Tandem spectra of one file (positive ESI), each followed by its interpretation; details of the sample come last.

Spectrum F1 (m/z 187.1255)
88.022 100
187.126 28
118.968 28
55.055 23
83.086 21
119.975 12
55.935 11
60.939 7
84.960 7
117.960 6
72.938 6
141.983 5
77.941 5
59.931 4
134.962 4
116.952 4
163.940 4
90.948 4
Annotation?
Tentatively 3-cyclohexyl-1,1-dimethylthiourea, CN(C)C(=S)NC1CCCCC1 or a related isomer (C9H18N2S, [M+H]+). (p = 0.52). Elutes at 13.3 min.
Candidates for C9H18N2S [M+H]+, with the chance of each: 3-cyclohexyl-1,1-dimethylthiourea, CN(C)C(=S)NC1CCCCC1: 0.41 | none of these: 0.59
Fragment ions: 55.055: C4H7+ | 83.086: C6H11+ | 88.022: C3H6NS+ (loss of C6H13N) | 187.126: C9H19N2S+ precursor

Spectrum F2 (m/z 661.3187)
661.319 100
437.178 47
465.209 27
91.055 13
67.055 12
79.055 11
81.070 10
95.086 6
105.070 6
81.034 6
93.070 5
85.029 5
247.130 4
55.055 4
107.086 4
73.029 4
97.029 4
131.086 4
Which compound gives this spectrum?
Ion C33H50NaO12+, likely [M+Na]+ of C33H50O12; structure open. (p = 0.89). Elutes at 12.1 min.
Fragment ions: 55.055: C4H7+ | 67.055: C5H7+ | 73.029: C3H5O2+ | 79.055: C6H7+ | 81.034: C5H5O+ | 81.070: C6H9+ | 85.029: C4H5O2+ | 91.055: C7H7+ | 93.070: C7H9+ | 95.086: C7H11+ | 97.029: C5H5O2+ | 105.070: C8H9+ | 107.086: C8H11+ | 131.086: C10H11+ | 437.178: C20H30NaO9+ | 661.319: C33H50NaO12+ precursor

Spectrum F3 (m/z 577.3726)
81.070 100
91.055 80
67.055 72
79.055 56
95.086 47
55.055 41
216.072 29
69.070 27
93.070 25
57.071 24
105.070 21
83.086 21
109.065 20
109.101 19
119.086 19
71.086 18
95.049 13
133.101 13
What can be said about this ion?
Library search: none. Tentative formulas, best first: C33H53O8+ (score 0.89, explains 95%). Top candidate: [M+H]+ of C33H52O8. Assuming C33H53O8+: fragments: 133.101 C10H13+, 119.086 C9H11+, 109.101 C8H13+, 109.065 C7H9O+, 105.070 C8H9+, 95.086 C7H11+, 95.049 C6H7O+, 93.070 C7H9+, 91.055 C7H7+, 83.086 C6H11+, 81.070 C6H9+, 79.055 C6H7+, 71.086 C5H11+, 69.070 C5H9+, 67.055 C5H7+, 57.071 C4H9+, 55.055 C4H7+. Elutes at 14.3 min.

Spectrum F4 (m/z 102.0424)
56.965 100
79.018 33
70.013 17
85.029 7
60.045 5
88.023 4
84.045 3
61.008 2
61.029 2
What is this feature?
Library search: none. Formula: undetermined. By mass alone: 60.045 C2H6NO+. Elutes at 7.4 min.

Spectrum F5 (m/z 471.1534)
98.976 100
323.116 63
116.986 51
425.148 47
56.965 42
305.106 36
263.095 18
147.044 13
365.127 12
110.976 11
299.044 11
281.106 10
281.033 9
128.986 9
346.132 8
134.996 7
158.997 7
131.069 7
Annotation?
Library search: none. Formula: undetermined. Elutes at 6.7 min.

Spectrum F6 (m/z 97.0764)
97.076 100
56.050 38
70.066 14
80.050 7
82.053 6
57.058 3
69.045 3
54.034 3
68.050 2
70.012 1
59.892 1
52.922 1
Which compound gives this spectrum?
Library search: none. Formula: undetermined. Losses from the precursor: NH3 to 80.050, HCN to 70.066. By mass alone: 80.050 C5H6N+, 70.066 C4H8N+, 69.045 C3H5N2+, 68.050 C4H6N+, 56.050 C3H6N+, 54.034 C3H4N+. Elutes at 14.2 min.

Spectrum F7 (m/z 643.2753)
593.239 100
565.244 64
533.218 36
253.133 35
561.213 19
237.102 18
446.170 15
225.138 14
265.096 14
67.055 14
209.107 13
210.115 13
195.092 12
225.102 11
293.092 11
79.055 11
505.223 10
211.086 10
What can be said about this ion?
Ion C35H39N4O8+, likely [M+H]+ of C35H38N4O8; structure open. Likely class: Tetrapyrroles and derivatives. (p = 0.95). Elutes at 13.7 min.
Fragment ions: 67.055: C5H7+ | 79.055: C6H7+ | 195.092: C13H11N2+ | 209.107: C14H13N2+ | 211.086: C13H11N2O+ | 225.102: C14H13N2O+ | 237.102: C15H13N2O+ | 265.096: C13H15NO5+• | 446.170: C22H26N2O8+• | 533.218: C31H33O8+ | 565.244: C30H35N3O8+•

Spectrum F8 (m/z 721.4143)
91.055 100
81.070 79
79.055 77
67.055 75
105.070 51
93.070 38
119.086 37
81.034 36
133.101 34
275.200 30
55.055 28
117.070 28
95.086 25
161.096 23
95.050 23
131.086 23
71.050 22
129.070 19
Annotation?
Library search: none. Formula: undetermined. By mass alone: 161.096 C11H13O+, 133.101 C10H13+, 131.086 C10H11+, 129.070 C10H9+, 119.086 C9H11+, 117.070 C9H9+, 105.070 C8H9+, 95.086 C7H11+, 95.050 C6H7O+, 93.070 C7H9+, 91.055 C7H7+, 81.070 C6H9+, 81.034 C5H5O+, 79.055 C6H7+, 71.050 C4H7O+, 67.055 C5H7+, 55.055 C4H7+. Elutes at 14.3 min.

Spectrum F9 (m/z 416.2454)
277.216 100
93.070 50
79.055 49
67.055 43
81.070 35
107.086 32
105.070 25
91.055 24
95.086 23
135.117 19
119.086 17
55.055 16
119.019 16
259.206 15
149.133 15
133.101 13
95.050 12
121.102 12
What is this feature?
Ion formula C21H38NO5S+; adduct and structure open. (p = 0.97). Elutes at 9.2 min.
Fragment ions: 55.055: C4H7+ | 67.055: C5H7+ | 79.055: C6H7+ | 81.070: C6H9+ | 91.055: C7H7+ | 93.070: C7H9+ | 95.050: C6H7O+ | 95.086: C7H11+ | 105.070: C8H9+ | 107.086: C8H11+ | 119.086: C9H11+ | 121.102: C9H13+ | 133.101: C10H13+ | 135.117: C10H15+ | 149.133: C11H17+ | 259.206: C18H27O+

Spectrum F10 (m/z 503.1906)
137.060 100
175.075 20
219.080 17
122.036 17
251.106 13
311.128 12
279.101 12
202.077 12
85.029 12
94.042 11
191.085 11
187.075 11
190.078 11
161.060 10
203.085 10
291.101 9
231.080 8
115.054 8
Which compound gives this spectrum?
Likely Dehydrodiconiferyl alcohol 4-O-beta-D-glucopyranoside, COc1cc(C2Oc3c(OC)cc(C=CCO)cc3C2CO)ccc1OC1OC(CO)C(O)C(O)C1O or a close isomer (C26H32O11, [M+H-H2O]+). Likely class: 2-arylbenzofuran flavonoids. (p = 0.90). Elutes at 7.3 min.
Candidates for C26H32O11 [M+H-H2O]+, with the chance of each: Dehydrodiconiferyl alcohol 4-O-beta-D-glucopyranoside, COc1cc(C2Oc3c(OC)cc(C=CCO)cc3C2CO)ccc1OC1OC(CO)C(O)C(O)C1O: 0.44 | COc1cc(C2Oc3c(OC)cc(C=CCOC4OC(CO)C(O)C(O)C4O)cc3C2CO)ccc1O: 0.04 | COc1cc(C2Oc3c(OC)cc(C=CCO)cc3C2COC2OC(CO)C(O)C(O)C2O)ccc1O: 0.04 | none of these: 0.48
Fragment ions: 85.029: C4H5O2+ | 94.042: C6H6O+• | 115.054: C9H7+ | 122.036: C7H6O2+• | 137.060: C8H9O2+ | 161.060: C10H9O2+ | 175.075: C11H11O2+ | 187.075: C12H11O2+ | 190.078: C15H10+• | 191.085: C15H11+ | 202.077: C16H10+• | 203.085: C16H11+ | 219.080: C16H11O+

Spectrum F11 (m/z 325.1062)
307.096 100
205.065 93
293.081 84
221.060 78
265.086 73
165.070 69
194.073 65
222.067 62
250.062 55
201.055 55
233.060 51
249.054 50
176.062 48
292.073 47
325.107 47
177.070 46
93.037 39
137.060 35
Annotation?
Ion formula C19H17O5+; adduct and structure open. (p = 1.00). Elutes at 7.6 min.
Fragment ions: 137.060: C8H9O2+ | 165.070: C13H9+ | 176.062: C14H8+• | 177.070: C14H9+ | 194.073: C14H10O+• | 201.055: C12H9O3+ | 205.065: C15H9O+ | 221.060: C15H9O2+ | 222.067: C15H10O2+• | 233.060: C16H9O2+ (loss of C3H8O3) | 250.062: C16H10O3+• | 325.107: C19H17O5+ precursor

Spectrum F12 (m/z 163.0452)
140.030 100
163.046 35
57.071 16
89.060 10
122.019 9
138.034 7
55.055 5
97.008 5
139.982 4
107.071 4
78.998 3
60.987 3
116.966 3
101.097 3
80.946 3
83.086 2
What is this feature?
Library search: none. Formula: undetermined. Elutes at 8.7 min.

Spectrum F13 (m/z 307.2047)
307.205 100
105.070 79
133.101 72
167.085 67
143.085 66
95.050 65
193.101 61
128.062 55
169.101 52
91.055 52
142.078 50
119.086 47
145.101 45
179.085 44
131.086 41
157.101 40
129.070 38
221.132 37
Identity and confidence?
Ion formula probably C22H27O+. (p = 0.81). Elutes at 12.0 min.
Fragment ions: 91.055: C7H7+ | 95.050: C6H7O+ | 105.070: C8H9+ | 119.086: C9H11+ | 128.062: C10H8+• | 129.070: C10H9+ | 131.086: C10H11+ | 133.101: C10H13+ | 142.078: C11H10+• | 143.085: C11H11+ | 145.101: C11H13+ | 157.101: C12H13+ | 167.085: C13H11+ | 169.101: C13H13+ | 179.085: C14H11+ | 193.101: C15H13+ | 221.132: C17H17+ (loss of C5H10O) | 307.205: C22H27O+ precursor

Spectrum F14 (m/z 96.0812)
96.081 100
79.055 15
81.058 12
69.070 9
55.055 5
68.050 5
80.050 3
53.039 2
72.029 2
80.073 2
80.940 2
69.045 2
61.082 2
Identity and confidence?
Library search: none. Formula: undetermined. Losses from the precursor: NH3 to 79.055, HCN to 69.070, C2H4 to 68.050. By mass alone: 80.050 C5H6N+, 79.055 C6H7+, 69.070 C5H9+, 68.050 C4H6N+, 55.055 C4H7+, 53.039 C4H5+. Elutes at 6.2 min.

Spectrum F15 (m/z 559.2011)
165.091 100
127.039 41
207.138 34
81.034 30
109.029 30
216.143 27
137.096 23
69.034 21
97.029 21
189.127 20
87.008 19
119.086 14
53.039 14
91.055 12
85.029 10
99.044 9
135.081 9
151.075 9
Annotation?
Ion C25H35O14+, likely [M+H]+ of C25H34O14; structure open. (p = 0.85). Elutes at 9.3 min.
Fragment ions: 53.039: C4H5+ | 69.034: C4H5O+ | 81.034: C5H5O+ | 85.029: C4H5O2+ | 87.008: C3H3O3+ | 91.055: C7H7+ | 97.029: C5H5O2+ | 99.044: C5H7O2+ | 109.029: C6H5O2+ | 119.086: C9H11+ | 127.039: C6H7O3+ | 135.081: C9H11O+ | 137.096: C9H13O+ | 151.075: C9H11O2+ | 165.091: C10H13O2+ | 189.127: C13H17O+ | 207.138: C13H19O2+

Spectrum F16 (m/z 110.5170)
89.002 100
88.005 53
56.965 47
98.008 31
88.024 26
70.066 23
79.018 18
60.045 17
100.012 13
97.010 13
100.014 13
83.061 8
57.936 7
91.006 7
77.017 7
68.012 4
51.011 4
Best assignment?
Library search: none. Formula: undetermined. Elutes at 12.7 min.

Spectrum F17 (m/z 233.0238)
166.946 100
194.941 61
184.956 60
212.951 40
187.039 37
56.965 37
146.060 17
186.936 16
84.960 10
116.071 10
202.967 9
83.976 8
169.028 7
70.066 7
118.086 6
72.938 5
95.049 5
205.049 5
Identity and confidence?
Ion formula C7H14KO4S+; adduct and structure open. This ion alone may not settle the call. Much of the strong signal is not assigned to this ion. Elutes at 4.7 min.

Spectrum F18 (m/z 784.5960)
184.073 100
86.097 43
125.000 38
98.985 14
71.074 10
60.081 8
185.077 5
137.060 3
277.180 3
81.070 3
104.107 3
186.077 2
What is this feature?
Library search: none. Formula: undetermined. By mass alone: 86.097 C5H12N+, 60.081 C3H10N+. Elutes at 14.2 min.

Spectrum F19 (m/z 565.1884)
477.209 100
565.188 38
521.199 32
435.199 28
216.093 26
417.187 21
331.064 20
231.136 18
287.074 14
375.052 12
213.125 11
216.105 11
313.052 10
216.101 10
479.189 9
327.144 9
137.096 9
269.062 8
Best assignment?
Ion C25H34NaO13+, likely [M+Na]+ of C25H34O13; structure open. Elutes at 9.2 min.

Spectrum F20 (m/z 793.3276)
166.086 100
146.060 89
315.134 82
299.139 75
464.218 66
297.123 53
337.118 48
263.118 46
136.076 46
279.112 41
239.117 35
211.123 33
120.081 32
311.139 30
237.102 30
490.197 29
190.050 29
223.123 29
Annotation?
Tentatively Bn-NCC-2, C=CC1=C(C)C(Cc2[nH]c(C3c4[nH]c(Cc5[nH]c(C=O)c(C)c5CCOC5OC(CO)C(O)C(O)C5O)c(C)c4C(=O)C3C(=O)O)c(CCC(=O)O)c2C)NC1=O or a related isomer (C40H48N4O13, [M+H]+). (p = 0.51). Elutes at 8.3 min.
Candidates for C40H48N4O13 [M+H]+, with the chance of each: Bn-NCC-2, C=CC1=C(C)C(Cc2[nH]c(C3c4[nH]c(Cc5[nH]c(C=O)c(C)c5CCOC5OC(CO)C(O)C(O)C5O)c(C)c4C(=O)C3C(=O)O)c(CCC(=O)O)c2C)NC1=O: 0.16 | none of these: 0.84
Fragment ions: 120.081: C8H10N+ | 136.076: C8H10NO+ | 146.060: C9H8NO+ | 166.086: C9H12NO2+ | 190.050: C10H8NO3+ | 211.123: C14H15N2+ | 223.123: C15H15N2+ | 297.123: C17H17N2O3+ | 299.139: C17H19N2O3+ | 337.118: C16H19NO7+• | 464.218: C26H30N3O5+ | 490.197: C27H28N3O6+

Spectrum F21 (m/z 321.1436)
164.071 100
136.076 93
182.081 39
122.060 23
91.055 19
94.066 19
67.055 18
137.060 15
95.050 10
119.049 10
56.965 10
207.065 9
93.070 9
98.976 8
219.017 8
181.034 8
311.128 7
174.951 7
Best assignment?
Ion formula probably C16H21N2O5+. May be an in-source fragment. (p = 0.51). Elutes at 7.3 min.
Fragment ions: 67.055: C5H7+ | 91.055: C7H7+ | 93.070: C7H9+ | 94.066: C6H8N+ | 95.050: C6H7O+ | 119.049: C8H7O+ | 122.060: C7H8NO+ | 136.076: C8H10NO+ | 137.060: C8H9O2+ | 164.071: C9H10NO2+ | 182.081: C9H12NO3+ | 207.065: C11H11O4+

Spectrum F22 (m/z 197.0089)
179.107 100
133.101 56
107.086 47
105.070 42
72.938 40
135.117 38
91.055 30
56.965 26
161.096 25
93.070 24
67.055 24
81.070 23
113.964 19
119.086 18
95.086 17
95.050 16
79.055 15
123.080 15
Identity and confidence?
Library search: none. Formula: undetermined. Elutes at 8.3 min.

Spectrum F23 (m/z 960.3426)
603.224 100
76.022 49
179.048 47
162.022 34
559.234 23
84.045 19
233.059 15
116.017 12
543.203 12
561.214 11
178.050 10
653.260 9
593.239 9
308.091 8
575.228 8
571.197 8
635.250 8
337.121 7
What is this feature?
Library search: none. Formula: undetermined. By mass alone: 84.045 C4H6NO+. Elutes at 10.2 min.

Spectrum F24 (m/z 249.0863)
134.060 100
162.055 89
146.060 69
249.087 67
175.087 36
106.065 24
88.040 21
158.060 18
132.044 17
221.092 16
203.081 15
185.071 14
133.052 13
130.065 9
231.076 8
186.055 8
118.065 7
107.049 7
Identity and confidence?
Ion C12H13N2O4+, likely [M+H]+ of C12H12N2O4; structure open. (p = 0.83). Elutes at 6.3 min.
Fragment ions: 88.040: C3H6NO2+ | 106.065: C7H8N+ | 107.049: C7H7O+ | 118.065: C8H8N+ | 130.065: C9H8N+ | 132.044: C8H6NO+ | 133.052: C8H7NO+• | 134.060: C8H8NO+ | 146.060: C9H8NO+ | 158.060: C10H8NO+ (loss of C2H5NO3) | 162.055: C9H8NO2+ (loss of C3H5NO2) | 175.087: C10H11N2O+ (loss of C2H2O3) | 185.071: C11H9N2O+ (loss of CH2O2 + H2O) | 186.055: C11H8NO2+ (loss of CH5NO2) | 203.081: C11H11N2O2+ (loss of CH2O2) | 221.092: C11H13N2O3+ (loss of CO) | 231.076: C12H11N2O3+ (loss of H2O) | 249.087: C12H13N2O4+ precursor

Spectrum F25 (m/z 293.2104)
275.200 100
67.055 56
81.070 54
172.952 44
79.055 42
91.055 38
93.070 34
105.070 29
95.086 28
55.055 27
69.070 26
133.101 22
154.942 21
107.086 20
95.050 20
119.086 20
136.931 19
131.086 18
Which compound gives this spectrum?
Ion C18H29O3+, likely [M+H]+ of C18H28O3; structure open. (p = 0.84). Elutes at 13.6 min.
Fragment ions: 55.055: C4H7+ | 67.055: C5H7+ | 69.070: C5H9+ | 79.055: C6H7+ | 81.070: C6H9+ | 91.055: C7H7+ | 93.070: C7H9+ | 95.050: C6H7O+ | 95.086: C7H11+ | 105.070: C8H9+ | 107.086: C8H11+ | 119.086: C9H11+ | 131.086: C10H11+ | 133.101: C10H13+

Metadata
Organism: Arabidopsis thaliana
Acquired on: Q Exactive
Study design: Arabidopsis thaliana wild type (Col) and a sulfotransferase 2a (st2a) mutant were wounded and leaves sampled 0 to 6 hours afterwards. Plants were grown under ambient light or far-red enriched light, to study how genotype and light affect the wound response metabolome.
Treatment: wounding
Time: 3 h after wounding
Extract: methanol-water (1:1)
Material: leaves
Setting: far-red enriched light
Method: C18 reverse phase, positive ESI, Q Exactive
Genotype: sulfotransferase 2a mutant
Study: Athaliana WT mutant 0-6h positive mode
